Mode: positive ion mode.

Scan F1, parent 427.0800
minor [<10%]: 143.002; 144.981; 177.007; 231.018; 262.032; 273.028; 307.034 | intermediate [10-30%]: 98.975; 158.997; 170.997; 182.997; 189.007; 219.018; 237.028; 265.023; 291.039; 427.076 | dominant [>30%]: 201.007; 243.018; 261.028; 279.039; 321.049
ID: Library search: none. Candidate ion formulas, none certain: C17H19N2O9S+ (96% of fragment height). If right, neutral C17H18N2O9S, [M+H]+. Under C17H19N2O9S+: main product ions: 321.049 C17H9N2O5+, 201.007 C4H9O7S+, 189.007 C3H9O7S+, 182.997 C4H7O6S+, 170.997 C3H7O6S+, 158.997 C2H7O6S+, 144.981 CH5O6S+, 143.002 C2H7O5S+, 98.975 H3O4S+. Retention 0.3 min.

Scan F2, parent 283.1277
minor [<10%]: 70.066; 87.044 [C4H7O2+]; 126.056; 136.062; 150.077; 173.012 | intermediate [10-30%]: 73.029 [C3H5O2+]; 133.086 [C6H13O3+]; 137.046; 152.056 [C4H10NO5+]; 163.075 [C10H11O2+]; 223.095 [C10H16NaO4+ (loss of CH4N2O)]; 239.149 | dominant [>30%]: 89.060 [C4H9O2+]; 151.062; 283.125 [C11H20N2NaO5+ precursor]
ID: Best ion formula, uncertain: C11H20N2NaO5+. The call may need more than this one scan. Confidence 0.72. Retention 0.5 min.

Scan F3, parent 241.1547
minor [<10%]: 58.066 [C3H8N+]; 70.065 [C4H8N+]; 73.029 [C3H5O2+]; 84.081 [C5H10N+]; 85.029 [C4H5O2+]; 87.044 [C4H7O2+]; 89.060; 97.029 [C5H5O2+]; 105.034 [C7H5O+]; 106.037; 112.039 [C5H6NO2+]; 126.055 [C6H8NO2+]; 127.039 [C6H7O3+]; 128.107 [C7H14NO+]; 152.082; 164.069; 181.060; 195.123; 196.097 [C10H14NO3+ (loss of C2H7N)]; 224.055; 224.089 | dominant [>30%]: 241.155 [C12H21N2O3+ precursor]
ID: Best ion formula, uncertain: C12H21N2O3+. Confidence 0.63. Retention 0.4 min.

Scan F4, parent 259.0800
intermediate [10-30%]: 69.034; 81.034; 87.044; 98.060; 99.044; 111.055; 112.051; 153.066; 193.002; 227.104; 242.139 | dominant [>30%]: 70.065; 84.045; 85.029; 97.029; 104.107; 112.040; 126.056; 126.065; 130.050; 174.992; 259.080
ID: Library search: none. No confident formula. Neutral losses: C6H10O5 to 97.029. Low-mass fragments fit 130.050 C5H8NO3+, 112.040 C5H6NO2+, 111.055 C5H7N2O+, 87.044 C4H7O2+, 85.029 C4H5O2+, 84.045 C4H6NO+, 70.065 C4H8N+, 69.034 C4H5O+. Often a marker: 84.045 (glutamate or glutamine fragment), 70.065 (proline immonium); isomers are possible. Retention 0.4 min.

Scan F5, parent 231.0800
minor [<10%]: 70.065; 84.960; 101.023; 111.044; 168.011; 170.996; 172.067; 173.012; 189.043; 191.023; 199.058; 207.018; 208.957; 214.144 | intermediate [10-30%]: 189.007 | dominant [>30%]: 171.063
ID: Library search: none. No confident formula. Low-mass fragments fit 101.023 C4H5O3+, 70.065 C4H8N+. Retention 0.5 min.

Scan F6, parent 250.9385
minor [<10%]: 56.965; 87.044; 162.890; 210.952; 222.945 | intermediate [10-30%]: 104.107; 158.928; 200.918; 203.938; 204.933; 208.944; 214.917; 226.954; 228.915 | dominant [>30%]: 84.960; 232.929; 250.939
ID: Reads as inorganic or metal-containing ion. Confidence 0.80. Retention 0.1 min.

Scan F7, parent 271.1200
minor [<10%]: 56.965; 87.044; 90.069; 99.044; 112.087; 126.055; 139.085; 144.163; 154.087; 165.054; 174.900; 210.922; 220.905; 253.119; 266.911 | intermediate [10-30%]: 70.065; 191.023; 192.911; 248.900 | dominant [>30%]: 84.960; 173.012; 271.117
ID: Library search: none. No confident formula. Low-mass fragments fit 154.087 C8H12NO2+, 87.044 C4H7O2+, 70.065 C4H8N+. Often a marker: 70.065 (proline immonium); isomers are possible. Retention 0.5 min.

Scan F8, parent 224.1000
minor [<10%]: 73.029 [C3H5O2+]; 74.097 [C4H12N+]; 87.044 [C4H7O2+]; 89.060 [C4H9O2+]; 93.070 [C7H9+]; 99.044 [C5H7O2+]; 113.964; 121.065; 137.046; 155.975; 156.983; 164.069 [C7H11NNaO2+ (loss of CH4N2O)]; 175.028; 177.956; 181.094 [C7H14N2NaO2+ (loss of HNCO)]; 182.081; 200.973; 201.007; 207.075 [C8H12N2NaO3+ (loss of NH3)]; 207.113 | intermediate [10-30%]: 165.053 [C7H10NaO3+ (loss of CH5N3)] | dominant [>30%]: 224.101 [C8H15N3NaO3+ precursor]
ID: Best ion formula, uncertain: C8H15N3NaO3+. Confidence 0.59. Retention 0.4 min.

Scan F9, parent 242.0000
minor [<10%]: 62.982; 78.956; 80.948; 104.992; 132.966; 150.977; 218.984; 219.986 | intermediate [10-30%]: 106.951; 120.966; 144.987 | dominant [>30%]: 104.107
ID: Reads as inorganic or metal-containing ion. Confidence 0.80. Retention 0.3 min.

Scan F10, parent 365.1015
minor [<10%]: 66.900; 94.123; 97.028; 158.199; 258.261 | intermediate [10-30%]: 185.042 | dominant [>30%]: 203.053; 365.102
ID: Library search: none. Candidate ion formulas, none certain: C13H21N2O8S+ (70% of fragment height). Retention 0.5 min.

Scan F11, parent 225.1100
minor [<10%]: 99.044 [C5H7O2+]; 121.064 [C8H9O+]; 126.055; 133.086 [C6H13O3+ (loss of C4H5NaO)]; 138.055; 141.958; 156.982; 159.968; 161.969; 177.957; 180.065; 184.969; 195.122 | intermediate [10-30%]: 87.044 [C4H7O2+]; 89.060 [C4H9O2+]; 93.070 [C7H9+]; 103.039 [C4H7O3+]; 155.974; 191.091; 200.972 | dominant [>30%]: 165.053 [C7H10NaO3+ (loss of C3H8O)]; 225.109 [C10H18NaO4+ precursor]
ID: Ion C10H18NaO4+, likely [M+Na]+ of C10H18O4; structure open. Confidence 0.80. Retention 0.5 min.

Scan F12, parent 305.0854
minor [<10%]: 159.028 [C5H4N4NaO+]; 173.012; 174.047; 189.008 | intermediate [10-30%]: 305.085 [C11H14N4NaO5+ precursor] | dominant [>30%]: 173.043 [C6H6N4NaO+]
ID: Ion C11H14N4NaO5+, likely [M+Na]+ of C11H14N4O5; structure open. Confidence 0.85. Retention 0.5 min.
Candidates for C11H14N4O5 [M+Na]+, with the chance of each: 0.07 1-Methylinosine, Cn1cnc2c(ncn2C2OC(CO)C(O)C2O)c1=O | 0.03 6-O-methylinosine, COc1ncnc2c1ncn2C1OC(CO)C(O)C1O | 0.90 not listed

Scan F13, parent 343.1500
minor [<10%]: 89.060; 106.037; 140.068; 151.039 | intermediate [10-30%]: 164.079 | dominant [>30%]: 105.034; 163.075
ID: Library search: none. Candidate ion formulas, none certain: C15H23N2O7+ (83% of fragment height). Low-mass fragments fit 89.060 C4H9O2+. Retention 0.5 min.

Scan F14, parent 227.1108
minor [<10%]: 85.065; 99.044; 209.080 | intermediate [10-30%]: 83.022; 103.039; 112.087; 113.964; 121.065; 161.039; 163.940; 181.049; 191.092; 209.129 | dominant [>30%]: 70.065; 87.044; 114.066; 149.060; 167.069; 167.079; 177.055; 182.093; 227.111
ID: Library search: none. No confident formula. Low-mass fragments fit 87.044 C4H7O2+, 70.065 C4H8N+. Often a marker: 70.065 (proline immonium); isomers are possible. Retention 0.5 min.

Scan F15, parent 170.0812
minor [<10%]: 83.086 [C6H11+ (loss of C2HNO3)]; 95.049 [C6H7O+ (loss of C2H5NO2)]; 109.065 [C7H9O+ (loss of CH3NO2)]; 110.060 [C6H8NO+ (loss of C2H4O2)]; 146.962; 152.071 [C8H10NO2+ (loss of H2O)] | intermediate [10-30%]: 70.066 [C4H8N+]; 72.045 [C3H6NO+ (loss of C5H6O2)]; 83.061; 89.071; 109.029 [C6H5O2+ (loss of C2H7NO)]; 111.044 [C6H7O2+ (loss of C2H5NO)]; 125.071; 126.055 [C6H8NO2+ (loss of C2H4O)]; 128.951; 138.055 [C7H8NO2+ (loss of CH4O)]; 141.055 [C7H9O3+ (loss of CH3N)]; 142.050 [C6H8NO3+ (loss of C2H4)]; 146.994; 151.087; 155.058 [C7H9NO3+•] | dominant [>30%]: 170.081 [C8H12NO3+ precursor]
ID: Composition C8H12NO3+; not identified further. A better scan would help confirm this. Confidence 0.98. Retention 0.4 min.

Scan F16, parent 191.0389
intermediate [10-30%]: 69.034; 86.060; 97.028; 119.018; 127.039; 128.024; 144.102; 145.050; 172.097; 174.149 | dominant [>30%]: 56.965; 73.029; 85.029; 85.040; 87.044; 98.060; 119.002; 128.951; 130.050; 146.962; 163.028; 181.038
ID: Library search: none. No confident formula. Low-mass fragments fit 87.044 C4H7O2+, 85.029 C4H5O2+, 73.029 C3H5O2+, 69.034 C4H5O+. Retention 0.4 min.

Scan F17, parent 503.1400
minor [<10%]: 76.900; 140.068; 178.022; 340.078 [C13H17NaO9+•]; 349.981; 363.253; 467.309; 468.808 | intermediate [10-30%]: 177.016 [C7H6NaO4+] | dominant [>30%]: 341.084 [C13H18NaO9+]; 503.137 [C19H28NaO14+ precursor]
ID: Ion C19H28NaO14+, likely [M+Na]+ of C19H28O14; structure open. A better scan would help confirm this. Confidence 0.83. Retention 0.5 min.

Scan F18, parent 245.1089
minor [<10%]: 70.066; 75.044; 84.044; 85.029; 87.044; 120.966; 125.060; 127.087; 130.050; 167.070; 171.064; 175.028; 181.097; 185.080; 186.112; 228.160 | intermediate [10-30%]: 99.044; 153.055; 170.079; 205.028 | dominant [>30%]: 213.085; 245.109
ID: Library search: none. No confident formula. Low-mass fragments fit 70.066 C4H8N+. Retention 0.5 min.

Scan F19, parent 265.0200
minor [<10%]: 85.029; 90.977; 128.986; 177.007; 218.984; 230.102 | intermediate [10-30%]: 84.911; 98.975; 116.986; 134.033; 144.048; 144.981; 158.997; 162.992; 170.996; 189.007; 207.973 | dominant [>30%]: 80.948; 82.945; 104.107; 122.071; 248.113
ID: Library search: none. No confident formula. Retention 0.3 min.

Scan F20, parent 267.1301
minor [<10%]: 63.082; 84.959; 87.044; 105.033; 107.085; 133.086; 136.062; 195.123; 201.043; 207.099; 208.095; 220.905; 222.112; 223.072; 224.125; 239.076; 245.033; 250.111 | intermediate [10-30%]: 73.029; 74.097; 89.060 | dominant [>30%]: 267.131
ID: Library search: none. Candidate ion formulas, none certain: C8H19N4O6+ (63% of fragment height). Low-mass fragments fit 107.085 C8H11+, 89.060 C4H9O2+, 87.044 C4H7O2+, 74.097 C4H12N+, 73.029 C3H5O2+. Often a marker: 89.060 (polyethylene glycol unit); isomers are possible. Retention 0.5 min.

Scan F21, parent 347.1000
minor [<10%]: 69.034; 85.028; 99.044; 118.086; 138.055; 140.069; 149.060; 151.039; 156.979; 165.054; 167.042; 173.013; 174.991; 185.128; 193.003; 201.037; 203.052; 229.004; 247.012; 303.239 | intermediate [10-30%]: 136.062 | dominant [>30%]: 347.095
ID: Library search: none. No confident formula. Low-mass fragments fit 118.086 C5H12NO2+, 85.028 C4H5O2+, 69.034 C4H5O+. Retention 0.4 min.

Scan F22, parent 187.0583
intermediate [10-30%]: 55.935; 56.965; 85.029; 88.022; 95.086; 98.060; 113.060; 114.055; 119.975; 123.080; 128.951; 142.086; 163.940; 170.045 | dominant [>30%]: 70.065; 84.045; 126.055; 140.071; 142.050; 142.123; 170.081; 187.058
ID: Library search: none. No confident formula. Low-mass fragments fit 142.050 C6H8NO3+, 114.055 C5H8NO2+, 85.029 C4H5O2+, 84.045 C4H6NO+. Often a marker: 84.045 (glutamate or glutamine fragment); isomers are possible. Retention 0.4 min.

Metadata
Organism or sample type: Homo sapiens
Mass spectrometer: Q Exactive
Material: oral cavity swab
Method: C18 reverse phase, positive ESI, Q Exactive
Time: day 7
Extract: ethanol-water (9:1)
Keywords: SEED, untargeted metabolomics, fecal
Repository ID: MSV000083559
